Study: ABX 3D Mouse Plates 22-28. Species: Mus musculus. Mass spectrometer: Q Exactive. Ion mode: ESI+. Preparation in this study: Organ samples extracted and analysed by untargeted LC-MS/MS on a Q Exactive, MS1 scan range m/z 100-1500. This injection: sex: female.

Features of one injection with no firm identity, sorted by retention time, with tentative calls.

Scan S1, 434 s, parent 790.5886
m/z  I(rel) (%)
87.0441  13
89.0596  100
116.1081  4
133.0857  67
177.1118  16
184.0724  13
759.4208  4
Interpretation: Best ion formula, uncertain: C39H84NO14+. Confidence 0.58.
Possible structures for C39H80O14 [M+NH4]+ (probability): CCCCCCCCCCCCCOCCOCCOCCOCCOCCOCCOCCOCCOCCOCCOCCOCCOCCO 47% | not listed 53%
Assigned peaks: m/z 184.0724 C9H12O4+• | m/z 177.1118 C8H17O4+ | m/z 133.0857 C6H13O3+ | m/z 89.0596 C4H9O2+ | m/z 87.0441 C4H7O2+

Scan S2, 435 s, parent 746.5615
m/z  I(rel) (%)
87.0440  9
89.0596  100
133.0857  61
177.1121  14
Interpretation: Ion C37H80NO13+, likely [M+NH4]+ of C37H76O13; structure open. Confidence 0.89.
Possible structures for C37H76O13 [M+NH4]+ (probability): CCCCCCCCCCCCCOCCOCCOCCOCCOCCOCCOCCOCCOCCOCCOCCOCCO 46% | CC(C)CCCCCCCCCCOCCOCCOCCOCCOCCOCCOCCOCCOCCOCCOCCOCCO 4% | not listed 50%
Assigned peaks: m/z 177.1121 C8H17O4+ | m/z 133.0857 C6H13O3+ | m/z 89.0596 C4H9O2+ | m/z 87.0440 C4H7O2+

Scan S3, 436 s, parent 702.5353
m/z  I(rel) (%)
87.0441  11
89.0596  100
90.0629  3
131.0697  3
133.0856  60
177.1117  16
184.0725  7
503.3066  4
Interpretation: Best ion formula, uncertain: C35H76NO12+. Confidence 0.58.
Possible structures for C35H72O12 [M+NH4]+ (probability): CCCCCCCCCCCCCOCCOCCOCCOCCOCCOCCOCCOCCOCCOCCOCCO 41% | not listed 59%
Assigned peaks: m/z 177.1117 C8H17O4+ | m/z 133.0856 C6H13O3+ | m/z 89.0596 C4H9O2+ | m/z 87.0441 C4H7O2+

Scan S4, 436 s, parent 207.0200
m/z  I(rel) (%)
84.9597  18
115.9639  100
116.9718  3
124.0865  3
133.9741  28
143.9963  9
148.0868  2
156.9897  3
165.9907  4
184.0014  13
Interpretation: Reads as inorganic or metal-containing ion. Confidence 0.80.

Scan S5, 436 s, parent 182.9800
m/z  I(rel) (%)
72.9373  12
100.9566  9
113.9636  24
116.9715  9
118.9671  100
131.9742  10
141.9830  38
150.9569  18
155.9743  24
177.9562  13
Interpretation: Reads as inorganic or metal-containing ion. Confidence 0.80.

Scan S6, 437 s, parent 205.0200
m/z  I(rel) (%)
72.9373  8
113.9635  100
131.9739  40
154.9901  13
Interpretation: Reads as inorganic or metal-containing ion. Confidence 0.80.

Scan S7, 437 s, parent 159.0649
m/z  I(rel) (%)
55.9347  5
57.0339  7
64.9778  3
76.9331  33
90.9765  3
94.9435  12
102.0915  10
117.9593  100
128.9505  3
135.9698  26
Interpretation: Reads as inorganic or metal-containing ion. A better scan would help confirm this. Confidence 0.78.

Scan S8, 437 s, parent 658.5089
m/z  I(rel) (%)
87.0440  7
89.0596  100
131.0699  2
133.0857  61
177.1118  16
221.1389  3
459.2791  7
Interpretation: Ion C33H72NO11+, likely [M+NH4]+ of C33H68O11; structure open. Confidence 0.78.
Possible structures for C33H68O11 [M+NH4]+ (probability): C13-Alcohol-10-ethoxylate, CCCCCCCCCCCCCOCCOCCOCCOCCOCCOCCOCCOCCOCCOCCO 23% | CCCCCCCCCCCC(C)OCCOCCOCCOCCOCCOCCOCCOCCOCCOCCO 20% | CC(C)CCCCCCCCCCOCCOCCOCCOCCOCCOCCOCCOCCOCCOCCO 5% | not listed 52%
Assigned peaks: m/z 459.2791 C20H43O11+ | m/z 177.1118 C8H17O4+ | m/z 133.0857 C6H13O3+ | m/z 89.0596 C4H9O2+ | m/z 87.0440 C4H7O2+

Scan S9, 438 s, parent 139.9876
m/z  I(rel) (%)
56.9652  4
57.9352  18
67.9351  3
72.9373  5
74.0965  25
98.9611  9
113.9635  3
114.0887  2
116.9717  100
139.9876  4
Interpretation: Reads as inorganic or metal-containing ion. A better scan would help confirm this. Confidence 0.78.

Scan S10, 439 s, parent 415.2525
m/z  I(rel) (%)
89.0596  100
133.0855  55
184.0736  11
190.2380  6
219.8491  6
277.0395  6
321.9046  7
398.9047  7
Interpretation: [M+H]+ of C18H38O10, probably Nonaethylene glycol, OCCOCCOCCOCCOCCOCCOCCOCCOCCO. Confidence 0.79.
Possible structures for C18H38O10 [M+H]+ (probability): Nonaethylene glycol, OCCOCCOCCOCCOCCOCCOCCOCCOCCO 79% | OCCOCCOCCOCC(COCCO)COCCOCCOCCO 5% | not listed 16%
Assigned peaks: m/z 184.0736 C9H12O4+• | m/z 133.0855 C6H13O3+ (*CCOCCOCCO) | m/z 89.0596 C4H9O2+ (*CCOCCO)

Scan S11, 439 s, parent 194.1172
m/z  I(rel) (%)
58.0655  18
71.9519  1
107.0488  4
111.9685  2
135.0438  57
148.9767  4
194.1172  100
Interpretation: [M]+ of C11H16NO2; best candidate, uncertain: (4-carboxyphenyl)methyl-trimethylazanium, C[N+](C)(C)Cc1ccc(C(=O)O)cc1. Confidence 0.58.
Possible structures for C11H16NO2 [M]+ (probability): (4-carboxyphenyl)methyl-trimethylazanium, C[N+](C)(C)Cc1ccc(C(=O)O)cc1 58% | (3-carboxyphenyl)methyl-trimethylazanium, C[N+](C)(C)Cc1cccc(C(=O)O)c1 6% | not listed 36%
Assigned peaks: m/z 194.1172 C11H16NO2+ (precursor) | m/z 135.0438 C8H7O2+ (loss of C3H9N) | m/z 107.0488 C7H7O+ (loss of C4H9NO) | m/z 58.0655 C3H8N+

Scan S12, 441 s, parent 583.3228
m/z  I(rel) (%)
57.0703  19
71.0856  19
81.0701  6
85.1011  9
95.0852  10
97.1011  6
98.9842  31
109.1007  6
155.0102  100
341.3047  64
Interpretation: Likely the lipid LPI 18:0 (C27H53O12P, [M+H-H2O]+). Confidence 0.82.
Assigned peaks: m/z 341.3047 C21H41O3+ | m/z 155.0102 C3H8O5P+ | m/z 109.1007 C8H13+ | m/z 98.9842 H4O4P+ | m/z 97.1011 C7H13+ | m/z 95.0852 C7H11+ | m/z 85.1011 C6H13+ | m/z 81.0701 C6H9+ | m/z 71.0856 C5H11+ | m/z 57.0703 C4H9+

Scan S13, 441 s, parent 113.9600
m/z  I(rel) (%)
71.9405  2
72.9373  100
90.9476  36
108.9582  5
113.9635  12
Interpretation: Reads as inorganic or metal-containing ion. Confidence 0.80.

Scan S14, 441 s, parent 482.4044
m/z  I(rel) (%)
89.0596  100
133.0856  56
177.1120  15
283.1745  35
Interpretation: Ion C25H56NO7+, likely [M+NH4]+ of C25H52O7; structure open. Class: Organooxygen compounds. Confidence 0.89.
Possible structures for C25H52O7 [M+NH4]+ (probability): CCCCCCCCCCCCCOCCOCCOCCOCCOCCOCCO 27% | CCCCCCCCCCCC(C)OCCOCCOCCOCCOCCOCCO (in silico) 8% | not listed 65%
Assigned peaks: m/z 283.1745 C12H27O7+

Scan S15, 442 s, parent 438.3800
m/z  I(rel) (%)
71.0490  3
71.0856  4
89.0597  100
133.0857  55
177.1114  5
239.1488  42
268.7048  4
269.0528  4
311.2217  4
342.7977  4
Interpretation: Ion C23H52NO6+, likely [M+NH4]+ of C23H48O6; structure open. Class: Organooxygen compounds. Confidence 0.88.
Possible structures for C23H48O6 [M+NH4]+ (probability): 2-[2-[2-[2-(2-tridecoxyethoxy)ethoxy]ethoxy]ethoxy]ethanol, CCCCCCCCCCCCCOCCOCCOCCOCCOCCO 13% | CCCCCCCCCCCC(C)OCCOCCOCCOCCOCCO (in silico) 8% | CCCCCCCC(CCCCC)OCCOCCOCCOCCOCCO 3% | not listed 76%
Assigned peaks: m/z 239.1488 C10H23O6+

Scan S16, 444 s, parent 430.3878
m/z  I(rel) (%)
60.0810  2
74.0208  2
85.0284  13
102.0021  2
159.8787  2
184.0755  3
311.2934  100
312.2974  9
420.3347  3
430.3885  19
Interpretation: Best ion formula, uncertain: C25H52NO4+. Confidence 0.87.
Possible structures for C25H52NO4 [M]+ (probability): bis(2-hydroxyethyl)-methyl-(2-octadecanoyloxyethyl)azanium, CCCCCCCCCCCCCCCCCC(=O)OCC[N+](C)(CCO)CCO 45% | not listed 55%
Assigned peaks: m/z 430.3885 C25H52NO4+ (precursor) | m/z 311.2934 C20H39O2+ | m/z 85.0284 C4H5O2+

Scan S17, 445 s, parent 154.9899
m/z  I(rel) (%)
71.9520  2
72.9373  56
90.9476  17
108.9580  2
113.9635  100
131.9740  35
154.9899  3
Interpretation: Reads as inorganic or metal-containing ion. Confidence 0.80.

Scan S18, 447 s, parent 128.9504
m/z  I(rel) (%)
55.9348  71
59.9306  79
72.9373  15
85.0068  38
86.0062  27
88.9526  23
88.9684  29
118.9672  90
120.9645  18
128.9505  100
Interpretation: Reads as inorganic or metal-containing ion. Confidence 0.80.

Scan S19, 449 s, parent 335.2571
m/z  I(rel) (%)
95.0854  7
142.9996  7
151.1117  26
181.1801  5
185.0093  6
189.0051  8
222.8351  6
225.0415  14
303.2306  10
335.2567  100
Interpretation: Best ion formula, uncertain: C21H35O3+.

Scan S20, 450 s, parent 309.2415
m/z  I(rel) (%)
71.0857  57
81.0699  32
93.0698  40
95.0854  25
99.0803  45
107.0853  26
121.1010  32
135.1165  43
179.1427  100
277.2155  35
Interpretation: Tentatively the lipid FA 18:3;O methyl ester (C19H32O3, [M+H]+). Confidence 0.65.
Assigned peaks: m/z 277.2155 C18H29O2+ (loss of CH4O) | m/z 179.1427 C12H19O+ | m/z 135.1165 C10H15+ | m/z 121.1010 C9H13+ | m/z 107.0853 C8H11+ | m/z 99.0803 C6H11O+ | m/z 95.0854 C7H11+ | m/z 93.0698 C7H9+ | m/z 81.0699 C6H9+ | m/z 71.0857 C5H11+

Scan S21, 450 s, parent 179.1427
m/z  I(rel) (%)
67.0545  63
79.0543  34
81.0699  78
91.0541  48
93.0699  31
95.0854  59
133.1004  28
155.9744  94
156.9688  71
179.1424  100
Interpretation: The ion is C12H19O+. Possibly formed in the source. Confidence 1.00.
Assigned peaks: m/z 179.1424 C12H19O+ (precursor) | m/z 133.1004 C10H13+ (loss of C2H6O) | m/z 95.0854 C7H11+ (loss of C5H8O) | m/z 93.0699 C7H9+ (loss of C5H10O) | m/z 91.0541 C7H7+ (loss of C5H12O) | m/z 81.0699 C6H9+ (loss of C6H10O) | m/z 79.0543 C6H7+ | m/z 67.0545 C5H7+

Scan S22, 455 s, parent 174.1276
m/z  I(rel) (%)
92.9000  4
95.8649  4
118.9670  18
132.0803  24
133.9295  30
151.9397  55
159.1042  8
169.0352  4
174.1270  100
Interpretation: Best ion formula, uncertain: C12H16N+. A better scan would help confirm this.

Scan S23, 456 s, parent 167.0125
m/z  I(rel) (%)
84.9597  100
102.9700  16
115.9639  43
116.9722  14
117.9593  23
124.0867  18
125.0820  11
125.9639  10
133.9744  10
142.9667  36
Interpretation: Reads as inorganic or metal-containing ion. Confidence 0.80.

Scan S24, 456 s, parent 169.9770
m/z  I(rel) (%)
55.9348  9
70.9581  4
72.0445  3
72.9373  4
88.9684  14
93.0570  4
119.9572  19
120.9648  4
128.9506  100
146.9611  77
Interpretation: Reads as inorganic or metal-containing ion. Confidence 0.80.

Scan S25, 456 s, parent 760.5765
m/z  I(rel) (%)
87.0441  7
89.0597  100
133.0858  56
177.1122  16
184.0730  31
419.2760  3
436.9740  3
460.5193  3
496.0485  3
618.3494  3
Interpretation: Small ions: 133.0858 C6H13O3+, 89.0597 C4H9O2+, 87.0441 C4H7O2+.

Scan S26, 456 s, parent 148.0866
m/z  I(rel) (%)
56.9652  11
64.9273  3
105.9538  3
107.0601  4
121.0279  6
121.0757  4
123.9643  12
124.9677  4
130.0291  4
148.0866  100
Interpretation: Best ion formula, uncertain: C8H10N3+.

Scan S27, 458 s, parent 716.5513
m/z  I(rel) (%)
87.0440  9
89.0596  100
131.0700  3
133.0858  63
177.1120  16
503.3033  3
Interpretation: Ion C36H78NO12+, likely [M+NH4]+ of C36H74O12; structure open. Confidence 0.76.
Possible structures for C36H74O12 [M+NH4]+ (probability): CCCCCCCCCCCCCCOCCOCCOCCOCCOCCOCCOCCOCCOCCOCCOCCO 46% | not listed 54%
Assigned peaks: m/z 177.1120 C8H17O4+ | m/z 133.0858 C6H13O3+ | m/z 89.0596 C4H9O2+ | m/z 87.0440 C4H7O2+

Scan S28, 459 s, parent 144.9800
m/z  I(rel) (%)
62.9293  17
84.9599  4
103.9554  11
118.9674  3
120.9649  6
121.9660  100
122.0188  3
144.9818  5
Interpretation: Reads as inorganic or metal-containing ion. Confidence 0.80.

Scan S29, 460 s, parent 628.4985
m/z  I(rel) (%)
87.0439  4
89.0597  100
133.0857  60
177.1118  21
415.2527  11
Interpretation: Tentatively CCCCCCCCCCCCCCOCCOCCOCCOCCOCCOCCOCCOCCOCCO or a related isomer (C32H66O10, [M+NH4]+). Class: Organooxygen compounds. Confidence 0.66.
Possible structures for C32H66O10 [M+NH4]+ (probability): CCCCCCCCCCCCCCOCCOCCOCCOCCOCCOCCOCCOCCOCCO 66% | not listed 34%
Assigned peaks: m/z 415.2527 C18H39O10+ | m/z 177.1118 C8H17O4+ | m/z 133.0857 C6H13O3+ | m/z 89.0597 C4H9O2+ | m/z 87.0439 C4H7O2+

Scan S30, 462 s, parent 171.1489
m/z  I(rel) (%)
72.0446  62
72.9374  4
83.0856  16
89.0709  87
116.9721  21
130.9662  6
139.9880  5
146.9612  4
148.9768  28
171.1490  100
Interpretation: [M+H]+ of C9H18N2O; best candidate, uncertain: 3-Cyclohexyl-1,1-dimethylurea, CN(C)C(=O)NC1CCCCC1. Confidence 0.58.
Possible structures for C9H18N2O [M+H]+ (probability): 3-Cyclohexyl-1,1-dimethylurea, CN(C)C(=O)NC1CCCCC1 58% | not listed 42%
Assigned peaks: m/z 171.1490 C9H19N2O+ (precursor) | m/z 89.0709 C3H9N2O+ (loss of C6H10) | m/z 83.0856 C6H11+ (loss of C3H8N2O) | m/z 72.0446 C3H6NO+ (loss of C6H13N)

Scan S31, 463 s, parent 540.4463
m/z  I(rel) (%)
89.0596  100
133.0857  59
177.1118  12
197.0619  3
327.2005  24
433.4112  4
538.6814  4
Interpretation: Tentatively CCCCCCCCCCCCCCOCCOCCOCCOCCOCCOCCOCCO or a related isomer (C28H58O8, [M+NH4]+). Confidence 0.60.
Possible structures for C28H58O8 [M+NH4]+ (probability): CCCCCCCCCCCCCCOCCOCCOCCOCCOCCOCCOCCO 60% | not listed 40%
Assigned peaks: m/z 327.2005 C14H31O8+

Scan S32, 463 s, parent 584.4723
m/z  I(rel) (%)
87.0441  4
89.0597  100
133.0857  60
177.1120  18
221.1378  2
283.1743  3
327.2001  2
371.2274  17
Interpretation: Tentatively CCCCCCCCCCCCCCOCCOCCOCCOCCOCCOCCOCCOCCO or a related isomer (C30H62O9, [M+NH4]+). Class: Organooxygen compounds. Confidence 0.60.
Possible structures for C30H62O9 [M+NH4]+ (probability): CCCCCCCCCCCCCCOCCOCCOCCOCCOCCOCCOCCOCCO 60% | not listed 40%
Assigned peaks: m/z 371.2274 C16H35O9+ | m/z 177.1120 C8H17O4+ | m/z 133.0857 C6H13O3+ | m/z 89.0597 C4H9O2+

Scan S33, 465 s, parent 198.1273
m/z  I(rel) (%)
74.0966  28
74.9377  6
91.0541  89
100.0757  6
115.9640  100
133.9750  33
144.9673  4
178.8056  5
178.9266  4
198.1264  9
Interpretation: The ion is C14H16N+. Much of the strong signal is not assigned to this ion.

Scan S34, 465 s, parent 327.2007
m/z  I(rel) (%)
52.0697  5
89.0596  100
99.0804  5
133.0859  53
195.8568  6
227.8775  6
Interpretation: [M+H]+ of C14H30O8; best candidate, uncertain: heptaethylene glycol, OCCOCCOCCOCCOCCOCCOCCO. Confidence 0.62.
Possible structures for C14H30O8 [M+H]+ (probability): heptaethylene glycol, OCCOCCOCCOCCOCCOCCOCCO 62% | not listed 38%
Assigned peaks: m/z 133.0859 C6H13O3+ | m/z 99.0804 C6H11O+ | m/z 89.0596 C4H9O2+
